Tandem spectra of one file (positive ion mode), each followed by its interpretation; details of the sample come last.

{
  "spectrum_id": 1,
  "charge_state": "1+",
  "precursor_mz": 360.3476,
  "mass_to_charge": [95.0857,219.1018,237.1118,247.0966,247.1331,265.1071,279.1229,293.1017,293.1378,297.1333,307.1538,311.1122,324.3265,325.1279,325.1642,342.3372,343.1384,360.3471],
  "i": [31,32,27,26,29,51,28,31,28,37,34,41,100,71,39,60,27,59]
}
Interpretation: C21H46NO3+; most likely C21H45NO3 as [M+H]+. No structure assigned. Much of the strong signal is not assigned to this ion. Retention 6.1 min.

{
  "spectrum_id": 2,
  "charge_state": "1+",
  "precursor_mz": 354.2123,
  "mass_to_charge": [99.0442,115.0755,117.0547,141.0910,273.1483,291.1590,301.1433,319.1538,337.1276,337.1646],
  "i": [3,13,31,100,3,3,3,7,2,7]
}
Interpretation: C15H32NO8+; most likely C15H28O8 as [M+NH4]+. No structure assigned. Retention 6.1 min.
Peak assignments: 115.0755: C6H11O2+ | 117.0547: C5H9O3+ | 141.0910: C8H13O2+

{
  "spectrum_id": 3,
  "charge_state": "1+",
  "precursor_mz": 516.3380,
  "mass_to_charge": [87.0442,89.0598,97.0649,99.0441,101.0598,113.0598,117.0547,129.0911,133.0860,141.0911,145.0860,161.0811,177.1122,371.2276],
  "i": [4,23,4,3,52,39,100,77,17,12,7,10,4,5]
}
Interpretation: Ion formula probably C23H50NO11+. Retention 6.1 min.
Peak assignments: 89.0598: C4H9O2+ | 101.0598: C5H9O2+ | 113.0598: C6H9O2+ | 117.0547: C5H9O3+ | 129.0911: C7H13O2+ | 133.0860: C6H13O3+ | 141.0911: C8H13O2+ | 145.0860: C7H13O3+ | 161.0811: C7H13O4+ | 177.1122: C8H17O4+ | 371.2276: C16H35O9+

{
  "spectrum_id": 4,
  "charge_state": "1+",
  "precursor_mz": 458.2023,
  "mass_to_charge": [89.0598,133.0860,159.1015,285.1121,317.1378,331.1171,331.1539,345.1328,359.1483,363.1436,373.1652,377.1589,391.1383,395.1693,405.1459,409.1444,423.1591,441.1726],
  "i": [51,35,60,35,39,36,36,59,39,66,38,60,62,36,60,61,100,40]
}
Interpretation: C21H32NO10+; most likely C21H28O10 as [M+NH4]+. No structure assigned. Retention 6.2 min.
Peak assignments: 89.0598: C4H9O2+ | 133.0860: C6H13O3+ | 159.1015: C8H15O3+ | 317.1378: C18H21O5+ | 331.1171: C18H19O6+ | 331.1539: C19H23O5+ | 345.1328: C19H21O6+ | 359.1483: C20H23O6+ loss of CH9NO4 | 363.1436: C19H23O7+ loss of C2H9NO3 | 377.1589: C20H25O7+ loss of CH7NO3 | 391.1383: C20H23O8+ loss of CH9NO2 | 395.1693: C20H27O8+ loss of CH5NO2

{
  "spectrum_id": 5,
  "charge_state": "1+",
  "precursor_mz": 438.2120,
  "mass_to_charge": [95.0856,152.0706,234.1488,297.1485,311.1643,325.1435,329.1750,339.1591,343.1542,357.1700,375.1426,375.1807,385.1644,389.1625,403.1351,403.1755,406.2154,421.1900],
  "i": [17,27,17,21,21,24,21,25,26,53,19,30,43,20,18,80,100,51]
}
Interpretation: Ion formula C22H32NO8+; adduct and structure open. Retention 6.2 min.
Peak assignments: 95.0856: C7H11+ | 152.0706: C8H10NO2+ | 234.1488: C14H20NO2+ | 297.1485: C19H21O3+ | 311.1643: C20H23O3+ | 325.1435: C20H21O4+ | 329.1750: C20H25O4+ | 339.1591: C21H23O4+ loss of CH9NO4 | 343.1542: C20H23O5+ loss of C2H9NO3 | 357.1700: C21H25O5+ loss of CH7NO3 | 375.1807: C21H27O6+ loss of CH5NO2 | 385.1644: C22H25O6+ loss of 2 H2O + NH3 | 403.1755: C22H27O7+ loss of H2O + NH3

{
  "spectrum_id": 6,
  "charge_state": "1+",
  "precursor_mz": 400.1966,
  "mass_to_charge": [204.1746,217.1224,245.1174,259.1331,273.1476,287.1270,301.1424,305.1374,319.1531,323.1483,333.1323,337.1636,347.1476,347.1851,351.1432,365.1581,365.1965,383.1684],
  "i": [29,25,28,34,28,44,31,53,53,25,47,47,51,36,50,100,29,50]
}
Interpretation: Ion formula C19H30NO8+; adduct and structure open. Retention 6.3 min.

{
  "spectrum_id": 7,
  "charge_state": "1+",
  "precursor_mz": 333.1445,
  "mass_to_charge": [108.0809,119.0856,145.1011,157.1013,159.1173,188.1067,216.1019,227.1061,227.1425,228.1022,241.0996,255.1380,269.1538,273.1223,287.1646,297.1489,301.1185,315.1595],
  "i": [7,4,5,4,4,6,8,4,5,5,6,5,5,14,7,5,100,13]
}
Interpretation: C17H21N2O5+; most likely C17H20N2O5 as [M+H]+. No structure assigned. Retention 6.3 min.
Peak assignments: 108.0809: C7H10N+ | 119.0856: C9H11+ | 145.1011: C11H13+ | 157.1013: C12H13+ | 159.1173: C12H15+ | 188.1067: C12H14NO+ | 216.1019: C13H14NO2+ | 227.1061: C15H15O2+ | 227.1425: C16H19O+ | 228.1022: C14H14NO2+ | 301.1185: C16H17N2O4+ loss of CH4O

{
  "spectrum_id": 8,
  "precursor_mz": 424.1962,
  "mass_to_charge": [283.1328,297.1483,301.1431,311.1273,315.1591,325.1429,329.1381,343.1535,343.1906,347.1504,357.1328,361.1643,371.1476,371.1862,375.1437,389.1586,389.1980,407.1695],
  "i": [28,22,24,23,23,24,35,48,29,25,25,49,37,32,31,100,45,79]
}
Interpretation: C21H30NO8+; most likely C21H26O8 as [M+NH4]+. No structure assigned. Retention 6.3 min.
Peak assignments: 283.1328: C18H19O3+ | 297.1483: C19H21O3+ | 301.1431: C18H21O4+ | 311.1273: C19H19O4+ | 315.1591: C19H23O4+ | 325.1429: C20H21O4+ loss of CH9NO4 | 329.1381: C19H21O5+ loss of C2H9NO3 | 343.1535: C20H23O5+ loss of CH7NO3 | 357.1328: C20H21O6+ loss of CH9NO2 | 361.1643: C20H25O6+ loss of CH5NO2 | 375.1437: C20H23O7+ loss of CH7NO | 407.1695: C21H27O8+ loss of NH3

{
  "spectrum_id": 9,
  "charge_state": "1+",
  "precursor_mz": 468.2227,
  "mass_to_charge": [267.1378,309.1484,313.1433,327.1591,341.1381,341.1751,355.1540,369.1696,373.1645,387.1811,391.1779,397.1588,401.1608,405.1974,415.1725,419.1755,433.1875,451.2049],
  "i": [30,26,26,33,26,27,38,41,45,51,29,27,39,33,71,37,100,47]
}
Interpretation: C23H34NO9+; most likely C23H30O9 as [M+NH4]+. No structure assigned. Retention 6.3 min.
Peak assignments: 309.1484: C20H21O3+ | 327.1591: C20H23O4+ | 341.1381: C20H21O5+ | 341.1751: C21H25O4+ | 355.1540: C21H23O5+ | 369.1696: C22H25O5+ loss of CH9NO4 | 373.1645: C21H25O6+ loss of C2H9NO3 | 387.1811: C22H27O6+ loss of CH7NO3 | 401.1608: C22H25O7+ loss of CH9NO2

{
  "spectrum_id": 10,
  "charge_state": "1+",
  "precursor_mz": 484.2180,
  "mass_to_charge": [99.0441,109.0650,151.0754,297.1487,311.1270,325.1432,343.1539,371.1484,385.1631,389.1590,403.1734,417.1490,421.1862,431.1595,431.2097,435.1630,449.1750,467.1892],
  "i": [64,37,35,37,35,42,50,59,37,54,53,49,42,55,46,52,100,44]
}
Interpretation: Ion formula C23H34NO10+; adduct and structure open. Retention 6.3 min.
Peak assignments: 99.0441: C5H7O2+ | 109.0650: C7H9O+ | 151.0754: C9H11O2+ | 325.1432: C20H21O4+ | 343.1539: C20H23O5+ | 371.1484: C21H23O6+ | 389.1590: C21H25O7+ loss of C2H9NO3 | 421.1862: C22H29O8+ loss of CH5NO2

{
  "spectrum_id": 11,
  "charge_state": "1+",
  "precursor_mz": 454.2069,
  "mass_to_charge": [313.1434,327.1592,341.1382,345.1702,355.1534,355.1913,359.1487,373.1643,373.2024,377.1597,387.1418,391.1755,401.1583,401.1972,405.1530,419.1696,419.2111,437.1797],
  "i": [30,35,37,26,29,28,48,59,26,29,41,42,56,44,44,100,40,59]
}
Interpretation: C22H32NO9+; most likely C22H28O9 as [M+NH4]+. No structure assigned. A better scan would help confirm this. Retention 6.3 min.
Peak assignments: 313.1434: C19H21O4+ | 327.1592: C20H23O4+ | 341.1382: C20H21O5+ | 345.1702: C20H25O5+ | 355.1534: C21H23O5+ loss of CH9NO4 | 359.1487: C20H23O6+ loss of C2H9NO3 | 373.1643: C21H25O6+ loss of CH7NO3 | 377.1597: C20H25O7+ loss of C2H7NO2 | 391.1755: C21H27O7+ loss of CH5NO2 | 419.1696: C22H27O8+ loss of H2O + NH3

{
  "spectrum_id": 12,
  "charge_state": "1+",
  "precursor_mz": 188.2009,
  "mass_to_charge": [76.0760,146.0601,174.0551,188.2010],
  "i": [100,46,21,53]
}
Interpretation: C11H26NO+; most likely C11H25NO as [M+H]+. No structure assigned. Retention 6.4 min.
Peak assignments: 76.0760: C3H10NO+ | 188.2010: C11H26NO+ precursor
Structure candidates for C11H25NO [M+H]+, most likely first: 3-(octan-3-ylamino)propan-1-ol, CCCCCC(CC)NCCCO 12% | CCCCC(CC)COCCCN 4% | none of these 84%

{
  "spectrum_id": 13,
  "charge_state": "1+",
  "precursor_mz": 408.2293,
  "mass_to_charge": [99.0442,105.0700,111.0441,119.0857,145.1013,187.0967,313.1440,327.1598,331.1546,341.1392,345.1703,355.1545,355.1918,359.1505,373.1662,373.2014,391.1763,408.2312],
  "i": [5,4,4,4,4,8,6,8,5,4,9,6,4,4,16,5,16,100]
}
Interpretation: Small ions: 145.1013 C11H13+, 119.0857 C9H11+, 111.0441 C6H7O2+, 105.0700 C8H9+, 99.0442 C5H7O2+. Retention 6.7 min.

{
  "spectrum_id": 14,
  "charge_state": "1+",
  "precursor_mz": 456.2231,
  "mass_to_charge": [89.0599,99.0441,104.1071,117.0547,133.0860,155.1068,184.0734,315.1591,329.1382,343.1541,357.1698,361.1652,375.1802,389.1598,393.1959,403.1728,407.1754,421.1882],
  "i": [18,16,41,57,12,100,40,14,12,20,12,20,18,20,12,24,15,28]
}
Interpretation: Tentative formulas, best first: C22H34NO9+, score 0.55. If C22H34NO9+: fragments: 389.1598 C21H25O7+, 375.1802 C21H27O6+, 361.1652 C20H25O6+, 357.1698 C21H25O5+, 343.1541 C20H23O5+, 329.1382 C19H21O5+, 315.1591 C19H23O4+, 155.1068 C9H15O2+, 133.0860 C6H13O3+, 117.0547 C5H9O3+, 99.0441 C5H7O2+, 89.0599 C4H9O2+. Retention 6.7 min.

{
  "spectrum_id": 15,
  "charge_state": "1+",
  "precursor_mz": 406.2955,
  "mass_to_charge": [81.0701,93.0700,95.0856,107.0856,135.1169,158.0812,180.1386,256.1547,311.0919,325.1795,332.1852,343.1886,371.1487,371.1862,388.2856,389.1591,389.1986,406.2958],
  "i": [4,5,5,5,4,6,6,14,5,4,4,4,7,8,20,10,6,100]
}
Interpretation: Ion formula probably C24H40NO4+. A better scan would help confirm this. Retention 6.7 min.
Peak assignments: 81.0701: C6H9+ | 93.0700: C7H9+ | 95.0856: C7H11+ | 107.0856: C8H11+ | 135.1169: C10H15+ | 158.0812: C7H12NO3+ | 180.1386: C11H18NO+ | 256.1547: C13H22NO4+ | 388.2856: C24H38NO3+ loss of H2O | 406.2958: C24H40NO4+ precursor

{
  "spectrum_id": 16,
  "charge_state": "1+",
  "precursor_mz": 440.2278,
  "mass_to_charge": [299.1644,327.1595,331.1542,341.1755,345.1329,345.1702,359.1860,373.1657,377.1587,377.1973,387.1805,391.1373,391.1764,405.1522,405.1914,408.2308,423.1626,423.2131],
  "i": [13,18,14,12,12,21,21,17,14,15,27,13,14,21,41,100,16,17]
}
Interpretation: C22H34NO8+; most likely C22H30O8 as [M+NH4]+. No structure assigned. Retention 6.7 min.
Peak assignments: 299.1644: C19H23O3+ | 327.1595: C20H23O4+ | 331.1542: C19H23O5+ | 341.1755: C21H25O4+ loss of CH9NO4 | 345.1329: C19H21O6+ loss of C3H13NO2 | 345.1702: C20H25O5+ loss of C2H9NO3 | 359.1860: C21H27O5+ loss of CH7NO3 | 373.1657: C21H25O6+ loss of CH9NO2 | 377.1973: C21H29O6+ loss of CH5NO2 | 387.1805: C22H27O6+ loss of 2 H2O + NH3 | 391.1764: C21H27O7+ loss of CH7NO | 405.1914: C22H29O7+ loss of H2O + NH3

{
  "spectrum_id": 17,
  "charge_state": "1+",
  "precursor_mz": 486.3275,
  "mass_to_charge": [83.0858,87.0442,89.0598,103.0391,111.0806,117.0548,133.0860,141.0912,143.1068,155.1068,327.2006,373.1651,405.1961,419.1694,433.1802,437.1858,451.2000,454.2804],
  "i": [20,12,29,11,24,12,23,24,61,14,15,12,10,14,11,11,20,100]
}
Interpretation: C22H48NO10+; most likely C22H44O10 as [M+NH4]+. No structure assigned. A better scan would help confirm this. Retention 6.7 min.
Peak assignments: 83.0858: C6H11+ | 87.0442: C4H7O2+ | 89.0598: C4H9O2+ | 103.0391: C4H7O3+ | 111.0806: C7H11O+ | 117.0548: C5H9O3+ | 133.0860: C6H13O3+ | 141.0912: C8H13O2+ | 143.1068: C8H15O2+ | 155.1068: C9H15O2+

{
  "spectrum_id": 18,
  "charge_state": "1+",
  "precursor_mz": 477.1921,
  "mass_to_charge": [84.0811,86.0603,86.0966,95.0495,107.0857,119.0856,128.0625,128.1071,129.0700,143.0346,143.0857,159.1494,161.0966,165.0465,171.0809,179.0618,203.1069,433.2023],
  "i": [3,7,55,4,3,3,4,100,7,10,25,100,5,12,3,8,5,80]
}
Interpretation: Mass differences fit CO2 to 433.2023. Small ions: 159.1494 C8H19N2O+, 143.0857 C11H11+, 129.0700 C10H9+, 128.1071 C7H14NO+, 86.0966 C5H12N+, 86.0603 C4H8NO+. Retention 6.8 min.

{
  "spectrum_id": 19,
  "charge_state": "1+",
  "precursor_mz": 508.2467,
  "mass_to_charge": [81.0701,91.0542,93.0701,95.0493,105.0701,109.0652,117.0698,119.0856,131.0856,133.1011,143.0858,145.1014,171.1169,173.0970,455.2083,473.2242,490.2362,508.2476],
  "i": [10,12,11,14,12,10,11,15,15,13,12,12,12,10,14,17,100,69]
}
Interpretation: Mass differences fit H2O to 490.2362. Small ions: 171.1169 C13H15+, 145.1014 C11H13+, 143.0858 C11H11+, 133.1011 C10H13+, 131.0856 C10H11+, 119.0856 C9H11+, 117.0698 C9H9+, 109.0652 C7H9O+, 105.0701 C8H9+, 95.0493 C6H7O+, 93.0701 C7H9+, 91.0542 C7H7+, 81.0701 C6H9+. Tentative formulas, best first: C26H39NO7P+, score 0.46. Retention 6.8 min.

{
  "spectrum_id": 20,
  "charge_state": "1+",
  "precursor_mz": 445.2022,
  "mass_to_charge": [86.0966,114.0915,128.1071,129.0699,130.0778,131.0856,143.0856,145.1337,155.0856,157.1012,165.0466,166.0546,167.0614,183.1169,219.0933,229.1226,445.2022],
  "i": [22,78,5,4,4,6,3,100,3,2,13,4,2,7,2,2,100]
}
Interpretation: Small ions: 145.1337 C7H17N2O+, 131.0856 C10H11+, 128.1071 C7H14NO+, 114.0915 C6H12NO+, 86.0966 C5H12N+. Retention 6.8 min.

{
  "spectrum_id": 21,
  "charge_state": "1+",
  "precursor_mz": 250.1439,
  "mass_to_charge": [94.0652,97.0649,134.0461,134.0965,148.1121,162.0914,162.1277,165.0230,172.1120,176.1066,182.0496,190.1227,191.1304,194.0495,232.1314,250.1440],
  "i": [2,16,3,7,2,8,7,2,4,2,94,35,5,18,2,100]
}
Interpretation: Ion formula C14H20NO3+; adduct and structure open. Retention 6.9 min.

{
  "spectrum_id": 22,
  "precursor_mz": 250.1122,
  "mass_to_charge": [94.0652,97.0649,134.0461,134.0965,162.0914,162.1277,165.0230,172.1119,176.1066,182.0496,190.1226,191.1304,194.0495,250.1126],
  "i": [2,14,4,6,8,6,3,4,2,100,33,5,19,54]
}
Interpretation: Likely N-(3-methylbut-2-enyl)-2-methylsulfanyl-7H-purin-6-amine, CSc1nc(NCC=C(C)C)c2[nH]cnc2n1 (C11H15N5S, [M+H]+). Retention 7.0 min.
Peak assignments: 134.0965: C9H12N+ | 182.0496: C6H8N5S+ (piece *Nc1nc(SC)nc2nc[nH]c12) | 194.0495: C7H8N5S+ (piece *CNc1nc(SC)nc2nc[nH]c12) | 250.1126: C11H16N5S+ precursor
Structure candidates for C11H15N5S [M+H]+, most likely first: N-(3-methylbut-2-enyl)-2-methylsulfanyl-7H-purin-6-amine, CSc1nc(NCC=C(C)C)c2[nH]cnc2n1 75% | none of these 25%

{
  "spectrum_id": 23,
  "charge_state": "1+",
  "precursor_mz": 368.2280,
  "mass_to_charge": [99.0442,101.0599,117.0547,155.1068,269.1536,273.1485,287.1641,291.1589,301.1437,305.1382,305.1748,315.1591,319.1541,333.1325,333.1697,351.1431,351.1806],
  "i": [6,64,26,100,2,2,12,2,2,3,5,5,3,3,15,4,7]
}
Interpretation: C16H34NO8+; most likely C16H30O8 as [M+NH4]+. No structure assigned. Retention 7.0 min.
Peak assignments: 99.0442: C5H7O2+ | 101.0599: C5H9O2+ | 117.0547: C5H9O3+ | 155.1068: C9H15O2+

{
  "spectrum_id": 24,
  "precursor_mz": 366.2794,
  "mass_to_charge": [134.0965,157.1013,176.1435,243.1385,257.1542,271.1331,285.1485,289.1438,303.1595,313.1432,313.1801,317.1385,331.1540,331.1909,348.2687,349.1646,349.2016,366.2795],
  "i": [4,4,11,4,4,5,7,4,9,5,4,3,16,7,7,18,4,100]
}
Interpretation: Mass differences fit H2O to 348.2687. Small ions: 157.1013 C12H13+, 134.0965 C9H12N+. Retention 7.1 min.

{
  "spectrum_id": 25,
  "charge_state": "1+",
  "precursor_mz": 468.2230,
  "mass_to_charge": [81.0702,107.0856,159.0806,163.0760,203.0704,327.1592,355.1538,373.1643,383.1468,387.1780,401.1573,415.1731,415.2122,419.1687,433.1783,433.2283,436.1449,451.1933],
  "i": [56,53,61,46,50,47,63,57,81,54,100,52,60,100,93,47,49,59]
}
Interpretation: C23H34NO9+; most likely C23H30O9 as [M+NH4]+. No structure assigned. Retention 7.2 min.
Peak assignments: 81.0702: C6H9+ | 107.0856: C8H11+ | 159.0806: C11H11O+ | 163.0760: C10H11O2+ | 203.0704: C12H11O3+ | 327.1592: C20H23O4+ | 355.1538: C21H23O5+ | 373.1643: C21H25O6+ loss of C2H9NO3

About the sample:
Source given for the study: Ocean Environmental Samples
Instrument: Q Exactive
Study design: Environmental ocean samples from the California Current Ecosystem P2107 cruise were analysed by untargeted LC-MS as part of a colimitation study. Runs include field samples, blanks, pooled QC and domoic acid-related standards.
Sample metadata: method: Q Exactive
Project: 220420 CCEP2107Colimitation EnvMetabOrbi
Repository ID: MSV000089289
